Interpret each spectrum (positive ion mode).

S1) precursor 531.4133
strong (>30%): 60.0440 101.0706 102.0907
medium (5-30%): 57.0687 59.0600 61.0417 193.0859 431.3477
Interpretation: Low-mass fragments fit 101.0706 C4H9N2O+, 60.0440 C2H6NO+, 59.0600 C2H7N2+, 57.0687 C4H9+. Candidate ion formulas, none certain: C32H55N2O4+ (79% of fragment height). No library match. RT = 7.0 min

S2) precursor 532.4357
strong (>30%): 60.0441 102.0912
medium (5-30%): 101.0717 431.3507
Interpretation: Candidate ion formulas, none certain: C33H58NO4+ (77% of fragment height). Under C33H58NO4+: peaks explained: 431.3507 C28H47O3+, 102.0912 C5H12NO+, 60.0441 C2H6NO+. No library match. RT = 7.0 min

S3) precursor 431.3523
strong (>30%): 57.0697 [C4H9+] 137.0579 147.0842 167.0715
medium (5-30%): 57.0326 [C3H5O+] 66.9699 71.0842 [C5H11+] 131.0886 133.0633 [C9H9O+] 145.1032 175.1119 [C12H15O+] 179.0706 [C10H11O3+]
weak (<5%): 151.0762 171.1051
Interpretation: Tentative composition C28H47O3+. Estimated probability 0.70. RT = 7.0 min

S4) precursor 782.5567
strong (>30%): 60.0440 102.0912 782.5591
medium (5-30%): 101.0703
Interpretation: Low-mass fragments fit 101.0703 C4H9N2O+, 60.0440 C2H6NO+. No confident formula. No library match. RT = 7.1 min

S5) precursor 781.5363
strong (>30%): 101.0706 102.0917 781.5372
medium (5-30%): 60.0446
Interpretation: Low-mass fragments fit 102.0917 C5H12NO+, 101.0706 C4H9N2O+, 60.0446 C2H6NO+. No confident formula. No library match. RT = 7.2 min

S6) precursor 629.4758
strong (>30%): 317.2061 [C18H30NaO3+] 629.4774 [C37H66NaO6+ (precursor)]
medium (5-30%): 109.0650 [C7H9O+] 313.2673 373.2367 [C21H34NaO4+]
Interpretation: Tentative composition C37H66NaO6+. RT = 7.2 min

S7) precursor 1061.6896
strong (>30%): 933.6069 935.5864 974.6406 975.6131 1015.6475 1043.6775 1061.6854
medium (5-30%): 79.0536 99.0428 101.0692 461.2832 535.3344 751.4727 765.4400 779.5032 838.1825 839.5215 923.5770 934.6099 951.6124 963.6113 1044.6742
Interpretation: Precursor loses H2O to 1043.6775, C2H6O to 1015.6475. Low-mass fragments fit 79.0536 C6H7+. No confident formula. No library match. RT = 7.2 min

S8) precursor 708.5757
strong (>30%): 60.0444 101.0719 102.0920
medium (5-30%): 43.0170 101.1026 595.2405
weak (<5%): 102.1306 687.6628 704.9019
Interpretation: Low-mass fragments fit 102.0920 C5H12NO+, 60.0444 C2H6NO+, 43.0170 C2H3O+. No confident formula. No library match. RT = 7.2 min

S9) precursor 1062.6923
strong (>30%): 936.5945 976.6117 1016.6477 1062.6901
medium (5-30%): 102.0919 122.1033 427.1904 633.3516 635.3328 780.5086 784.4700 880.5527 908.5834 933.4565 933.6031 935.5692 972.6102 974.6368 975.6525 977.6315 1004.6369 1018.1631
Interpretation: Precursor loses C2H6O to 1016.6477. Low-mass fragments fit 102.0919 C5H12NO+. No confident formula. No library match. RT = 7.3 min

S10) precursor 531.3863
strong (>30%): 531.3876 [C27H56NaO8+ (precursor)]
medium (5-30%): 353.2635 [C19H38NaO4+]
weak (<5%): 349.1875 353.3599 443.6827 447.6641 475.7209
Interpretation: Tentative composition C27H56NaO8+. Another ion of the same compound would help confirm this. Estimated probability 0.87. RT = 7.3 min

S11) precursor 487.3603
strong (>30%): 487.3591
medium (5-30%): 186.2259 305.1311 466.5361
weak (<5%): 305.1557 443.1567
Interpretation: Tentative composition C25H52NaO7+. A better scan would help confirm this. RT = 7.5 min

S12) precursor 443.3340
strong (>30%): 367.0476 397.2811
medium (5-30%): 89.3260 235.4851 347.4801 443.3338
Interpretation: Tentative composition C23H48NaO6+. A better scan would help confirm this. Much of the strong signal is not assigned to this ion. RT = 7.6 min

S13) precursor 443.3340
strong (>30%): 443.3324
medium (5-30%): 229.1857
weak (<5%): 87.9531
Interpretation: Tentative composition C23H48NaO6+. A better scan would help confirm this. RT = 7.6 min

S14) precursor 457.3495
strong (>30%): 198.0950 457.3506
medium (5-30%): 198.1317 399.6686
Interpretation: Tentative composition C24H50NaO6+. A better scan would help confirm this. RT = 7.7 min

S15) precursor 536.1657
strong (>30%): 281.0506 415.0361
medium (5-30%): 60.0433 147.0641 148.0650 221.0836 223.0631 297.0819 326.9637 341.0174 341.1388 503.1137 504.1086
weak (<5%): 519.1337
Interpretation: Reads as siloxane background ion. Estimated probability 0.95. RT = 7.8 min

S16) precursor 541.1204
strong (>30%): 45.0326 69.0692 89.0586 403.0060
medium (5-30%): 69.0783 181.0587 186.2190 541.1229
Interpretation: Low-mass fragments fit 89.0586 C4H9O2+, 69.0692 C5H9+, 45.0326 C2H5O+. Commonly read as 89.0586 (polyethylene glycol unit), though other structures fit. No confident formula. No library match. RT = 7.8 min

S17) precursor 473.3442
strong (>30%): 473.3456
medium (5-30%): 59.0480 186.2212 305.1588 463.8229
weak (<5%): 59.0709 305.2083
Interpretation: Tentative composition C24H50NaO7+. RT = 7.8 min

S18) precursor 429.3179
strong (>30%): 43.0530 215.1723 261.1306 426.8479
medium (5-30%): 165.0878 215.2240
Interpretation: Tentative composition C22H46NaO6+. A better scan would help confirm this. Much of the strong signal is not assigned to this ion. RT = 7.9 min

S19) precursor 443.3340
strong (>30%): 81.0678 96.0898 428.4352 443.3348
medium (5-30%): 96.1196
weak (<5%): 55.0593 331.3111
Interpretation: Tentative composition C23H48NaO6+. A better scan would help confirm this. RT = 7.9 min

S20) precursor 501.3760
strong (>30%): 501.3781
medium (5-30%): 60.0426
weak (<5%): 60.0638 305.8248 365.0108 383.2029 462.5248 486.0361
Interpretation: Tentative composition C26H54NaO7+. A better scan would help confirm this. RT = 8.0 min

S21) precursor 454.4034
strong (>30%): 60.0443 [C2H6NO+] 69.0686 [C5H9+] 83.0863 [C6H11+]
medium (5-30%): 55.0519 93.0687 [C7H9+] 97.0993 119.0822 121.1002 [C9H13+] 169.0541 215.1799 [C16H23+] 454.4043 [C31H52NO+ (precursor)]
weak (<5%): 60.0835
Interpretation: Tentative composition C31H52NO+. A better scan would help confirm this. Estimated probability 0.81. RT = 8.1 min

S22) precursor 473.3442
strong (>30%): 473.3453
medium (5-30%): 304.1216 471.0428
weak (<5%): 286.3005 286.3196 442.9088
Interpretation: Tentative composition C24H50NaO7+. A better scan would help confirm this. RT = 8.2 min

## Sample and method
Organism: Thapsia garganica
Preparation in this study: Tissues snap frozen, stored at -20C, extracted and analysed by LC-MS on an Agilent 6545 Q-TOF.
Study: Thapsia Chemical Defense
Repository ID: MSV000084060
